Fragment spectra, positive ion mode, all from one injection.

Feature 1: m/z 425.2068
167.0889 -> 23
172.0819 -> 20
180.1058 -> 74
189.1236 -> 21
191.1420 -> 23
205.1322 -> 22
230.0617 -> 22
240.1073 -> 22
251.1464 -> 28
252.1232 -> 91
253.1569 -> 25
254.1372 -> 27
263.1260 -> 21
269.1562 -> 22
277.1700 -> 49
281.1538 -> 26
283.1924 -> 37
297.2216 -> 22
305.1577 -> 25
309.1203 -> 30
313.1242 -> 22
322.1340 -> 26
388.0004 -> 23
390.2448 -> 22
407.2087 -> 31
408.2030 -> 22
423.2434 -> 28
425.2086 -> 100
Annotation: Ion formula probably C24H29N2O5+. RT 239 s.

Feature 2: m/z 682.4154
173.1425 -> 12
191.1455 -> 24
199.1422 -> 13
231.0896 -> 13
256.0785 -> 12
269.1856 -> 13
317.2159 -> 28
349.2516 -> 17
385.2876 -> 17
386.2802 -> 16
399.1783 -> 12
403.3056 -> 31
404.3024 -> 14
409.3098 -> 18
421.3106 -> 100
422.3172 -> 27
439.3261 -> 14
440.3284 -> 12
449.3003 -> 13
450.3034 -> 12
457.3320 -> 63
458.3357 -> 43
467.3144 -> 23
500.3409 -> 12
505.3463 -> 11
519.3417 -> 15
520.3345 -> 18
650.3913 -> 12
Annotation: Ion formula probably C36H60NO11+. This scan alone may not settle the call. RT 238 s.

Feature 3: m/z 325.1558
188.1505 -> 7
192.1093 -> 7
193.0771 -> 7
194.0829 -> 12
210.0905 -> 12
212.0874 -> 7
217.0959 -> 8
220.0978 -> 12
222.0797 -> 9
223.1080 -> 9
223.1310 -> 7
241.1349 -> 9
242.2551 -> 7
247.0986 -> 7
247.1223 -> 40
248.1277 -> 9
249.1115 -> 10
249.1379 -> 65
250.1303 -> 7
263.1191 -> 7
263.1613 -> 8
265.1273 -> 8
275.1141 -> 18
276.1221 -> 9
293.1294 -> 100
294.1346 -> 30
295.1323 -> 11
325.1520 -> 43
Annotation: Ion formula probably C19H21N2O3+. This scan alone may not settle the call. Estimated probability 0.68. RT 223 s.
Fragment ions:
- m/z 325.1520 precursor
- m/z 293.1294 C18H17N2O2+ loss of CH4O
- m/z 249.1379 C17H17N2+ loss of C2H4O3
- m/z 247.1223 C17H15N2+ loss of C2H6O3
- m/z 223.1080 C11H15N2O3+
- m/z 210.0905 C14H12NO+
- m/z 194.0829 C13H10N2+•

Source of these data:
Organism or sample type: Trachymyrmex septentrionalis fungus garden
MS platform: maXis
Study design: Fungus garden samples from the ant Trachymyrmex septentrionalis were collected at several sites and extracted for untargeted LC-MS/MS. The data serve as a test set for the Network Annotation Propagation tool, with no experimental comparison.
Method: C18 reversed phase, ESI, maXis Q-TOF
Extract: dichloromethane/methanol
Material: fungus garden
Data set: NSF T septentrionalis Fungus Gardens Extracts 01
